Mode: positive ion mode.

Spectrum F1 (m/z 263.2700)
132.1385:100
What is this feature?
Tentative composition C14H35N2O2+. Retention time: 29.0 min.
Peak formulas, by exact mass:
- 132.1385 C7H18NO+ (C7H17NO lost)

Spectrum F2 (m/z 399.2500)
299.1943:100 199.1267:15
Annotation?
Tentative composition C18H40O7P+. This scan alone may not settle the call. Much of the strong signal is not assigned to this ion. Retention time: 29.0 min.

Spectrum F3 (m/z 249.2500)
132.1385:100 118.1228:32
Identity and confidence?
Unknown. Retention time: 29.1 min.

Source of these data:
Species: Homo sapiens
Instrument: LTQ Velos ETD
Sample: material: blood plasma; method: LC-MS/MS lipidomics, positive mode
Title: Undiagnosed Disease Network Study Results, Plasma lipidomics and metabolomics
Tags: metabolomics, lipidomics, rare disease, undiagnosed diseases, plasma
